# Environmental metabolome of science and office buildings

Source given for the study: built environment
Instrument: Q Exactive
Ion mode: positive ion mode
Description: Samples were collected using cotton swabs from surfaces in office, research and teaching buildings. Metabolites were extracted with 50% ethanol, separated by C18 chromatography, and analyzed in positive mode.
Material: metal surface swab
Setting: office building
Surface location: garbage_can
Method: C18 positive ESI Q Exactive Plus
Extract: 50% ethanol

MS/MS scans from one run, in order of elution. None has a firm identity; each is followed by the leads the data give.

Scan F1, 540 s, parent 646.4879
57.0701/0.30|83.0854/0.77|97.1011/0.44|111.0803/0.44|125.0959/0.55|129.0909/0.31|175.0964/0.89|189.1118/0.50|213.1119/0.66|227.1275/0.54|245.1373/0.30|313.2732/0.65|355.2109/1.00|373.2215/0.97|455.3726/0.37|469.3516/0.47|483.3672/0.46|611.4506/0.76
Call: Mass differences fit H2O + NH3 to 611.4506. Tentative composition C35H68NO9+.

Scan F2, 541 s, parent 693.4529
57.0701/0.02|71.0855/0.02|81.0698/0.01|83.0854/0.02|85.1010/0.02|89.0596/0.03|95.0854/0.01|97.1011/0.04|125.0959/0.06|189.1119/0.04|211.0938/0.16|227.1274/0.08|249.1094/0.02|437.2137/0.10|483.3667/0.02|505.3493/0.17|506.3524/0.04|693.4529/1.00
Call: Tentative composition C37H66NaO10+.

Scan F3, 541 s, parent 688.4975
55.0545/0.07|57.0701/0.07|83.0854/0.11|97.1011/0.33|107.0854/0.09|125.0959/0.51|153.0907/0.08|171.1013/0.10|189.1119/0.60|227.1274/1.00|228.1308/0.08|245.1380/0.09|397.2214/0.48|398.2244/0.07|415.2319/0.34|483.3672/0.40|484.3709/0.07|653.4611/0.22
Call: Mass differences fit H2O + NH3 to 653.4611. Tentative composition C37H70NO10+.

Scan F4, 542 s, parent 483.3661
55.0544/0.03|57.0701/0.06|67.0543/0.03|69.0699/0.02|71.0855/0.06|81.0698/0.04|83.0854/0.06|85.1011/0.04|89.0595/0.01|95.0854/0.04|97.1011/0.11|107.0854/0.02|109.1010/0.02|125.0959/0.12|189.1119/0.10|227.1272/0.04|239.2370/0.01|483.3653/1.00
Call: Fragments with one fitting formula: 125.0959 C8H13O+, 97.1011 C7H13+, 95.0854 C7H11+, 85.1011 C6H13+, 83.0854 C6H11+, 81.0698 C6H9+, 71.0855 C5H11+, 57.0701 C4H9+. Ranked ion formulas (unconfirmed): C28H51O6+ (score 0.47, explains 100%). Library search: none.

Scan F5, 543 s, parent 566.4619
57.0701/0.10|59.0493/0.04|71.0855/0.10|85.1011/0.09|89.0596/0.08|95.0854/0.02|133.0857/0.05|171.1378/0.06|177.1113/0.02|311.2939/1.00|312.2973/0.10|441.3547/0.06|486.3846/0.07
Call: [M+NH4]+ of C30H60O8; a weak lead is CCCCCCCCCCCCCCCCCC(=O)OCCOCCOCCOCCOCCOCCO or something close to it. Likely class: Fatty Acyls. (p = 0.53).
Ranked candidates for C30H60O8 [M+NH4]+: 53% CCCCCCCCCCCCCCCCCC(=O)OCCOCCOCCOCCOCCOCCO; 3% CCCCCCCCCCCCCCCCC(CCOCCOCCOCCOCCOCCO)C(=O)O; 44% not listed

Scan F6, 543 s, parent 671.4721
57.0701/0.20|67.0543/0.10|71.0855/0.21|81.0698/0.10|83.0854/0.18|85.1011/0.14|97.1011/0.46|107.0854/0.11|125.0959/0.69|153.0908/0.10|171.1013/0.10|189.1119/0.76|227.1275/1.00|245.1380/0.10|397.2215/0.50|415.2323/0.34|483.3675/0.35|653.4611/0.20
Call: Mass differences fit H2O to 653.4611. Tentative composition C37H67O10+.

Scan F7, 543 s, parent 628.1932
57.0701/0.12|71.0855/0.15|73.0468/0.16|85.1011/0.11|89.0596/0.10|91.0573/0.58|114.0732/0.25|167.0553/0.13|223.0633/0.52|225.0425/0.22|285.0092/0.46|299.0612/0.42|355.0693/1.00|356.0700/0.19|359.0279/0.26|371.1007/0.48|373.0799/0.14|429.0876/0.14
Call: Likely siloxane background ion. (p = 0.95)

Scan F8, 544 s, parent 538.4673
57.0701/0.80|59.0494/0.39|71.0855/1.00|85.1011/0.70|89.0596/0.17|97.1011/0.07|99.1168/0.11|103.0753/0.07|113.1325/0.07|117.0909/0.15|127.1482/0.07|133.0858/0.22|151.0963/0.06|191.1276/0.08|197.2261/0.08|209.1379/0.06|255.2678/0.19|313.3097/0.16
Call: Likely formula C29H60O7 ([M+NH4]+, ion C29H64NO7+). Likely class: Organooxygen compounds. (p = 0.90).
Ranked candidates for C29H60O7 [M+NH4]+: 25% CCCCCCCCCCCCCOCC(C)OCC(C)OCC(C)OCC(C)OCCOCCO; 4% CCCCCCCCCCCCCCOCC(C)OCC(C)OCC(C)OCCOCCOCCO; 3% CCCCCCCCCCCCCCCOCC(C)OCC(C)OCCOCCOCCOCCO; 68% not listed

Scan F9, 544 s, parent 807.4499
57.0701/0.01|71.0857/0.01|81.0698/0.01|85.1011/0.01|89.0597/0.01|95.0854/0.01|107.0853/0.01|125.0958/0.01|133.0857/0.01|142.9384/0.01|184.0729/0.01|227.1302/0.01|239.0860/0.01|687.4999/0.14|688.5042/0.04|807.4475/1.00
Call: Fragments with one fitting formula: 133.0857 C6H13O3+, 89.0597 C4H9O2+, 71.0857 C5H11+. No formula scored well. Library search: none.

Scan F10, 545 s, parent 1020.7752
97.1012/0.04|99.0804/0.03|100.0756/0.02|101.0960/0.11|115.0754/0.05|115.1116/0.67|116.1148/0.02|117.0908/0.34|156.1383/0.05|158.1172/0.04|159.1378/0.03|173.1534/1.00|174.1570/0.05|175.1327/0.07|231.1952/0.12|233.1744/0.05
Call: Tentative composition C52H110NO17+. (p = 0.64).
Ranked candidates for C52H106O17 [M+NH4]+: 48% CCCCOCC(C)OCC(C)OCC(C)OCC(C)OCC(C)OCC(C)OCC(C)OCC(C)OCC(C)OCC(C)OCC(C)OCC(C)OCC(C)OCC(C)OCC(C)OCC(C)O; 52% not listed

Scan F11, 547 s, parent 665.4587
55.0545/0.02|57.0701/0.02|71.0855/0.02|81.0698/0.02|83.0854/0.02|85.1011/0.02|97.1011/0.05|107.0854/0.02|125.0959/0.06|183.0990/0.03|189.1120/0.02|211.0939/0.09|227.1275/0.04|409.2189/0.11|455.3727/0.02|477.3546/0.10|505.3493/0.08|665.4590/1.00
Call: Tentative composition C36H66NaO9+.

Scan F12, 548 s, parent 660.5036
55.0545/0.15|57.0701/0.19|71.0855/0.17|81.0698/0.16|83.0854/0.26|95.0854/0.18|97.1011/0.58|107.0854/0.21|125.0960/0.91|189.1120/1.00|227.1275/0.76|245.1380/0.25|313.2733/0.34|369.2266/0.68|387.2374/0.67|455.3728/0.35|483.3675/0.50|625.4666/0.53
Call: Mass differences fit H2O + NH3 to 625.4666. Tentative composition C36H70NO9+.

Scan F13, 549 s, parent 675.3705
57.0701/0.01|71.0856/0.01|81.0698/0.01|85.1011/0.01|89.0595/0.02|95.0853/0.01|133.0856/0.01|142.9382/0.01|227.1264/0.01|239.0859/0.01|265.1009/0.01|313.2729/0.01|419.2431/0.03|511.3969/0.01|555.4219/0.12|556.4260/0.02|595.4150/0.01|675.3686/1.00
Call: Fragments with one fitting formula: 133.0856 C6H13O3+, 95.0853 C7H11+, 89.0595 C4H9O2+, 85.1011 C6H13+, 81.0698 C6H9+, 71.0856 C5H11+, 57.0701 C4H9+. No formula scored well. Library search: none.

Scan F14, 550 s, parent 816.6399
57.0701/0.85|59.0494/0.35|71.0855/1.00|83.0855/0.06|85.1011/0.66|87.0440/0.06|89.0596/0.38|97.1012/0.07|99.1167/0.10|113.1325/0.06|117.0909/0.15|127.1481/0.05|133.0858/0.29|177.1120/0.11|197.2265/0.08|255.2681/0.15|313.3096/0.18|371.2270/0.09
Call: Likely formula C42H86O13 ([M+NH4]+, ion C42H90NO13+). Likely class: Organooxygen compounds. (p = 0.94).
Ranked candidates for C42H86O13 [M+NH4]+: 16% CCCCCCCCCCCCOCC(C)OCC(C)OCC(C)OCC(C)OCC(C)OCC(C)OCCOCCOCCOCCOCCOCCO; 6% CCCCCCCCCCCCCOCC(C)OCC(C)OCC(C)OCC(C)OCC(C)OCCOCCOCCOCCOCCOCCOCCO (in silico); 78% not listed

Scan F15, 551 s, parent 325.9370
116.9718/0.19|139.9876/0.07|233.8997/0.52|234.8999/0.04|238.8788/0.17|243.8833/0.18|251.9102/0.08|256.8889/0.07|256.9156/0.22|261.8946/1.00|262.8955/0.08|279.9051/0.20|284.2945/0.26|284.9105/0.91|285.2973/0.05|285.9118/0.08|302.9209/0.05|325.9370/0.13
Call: Likely inorganic or metal-containing ion. (p = 0.80)
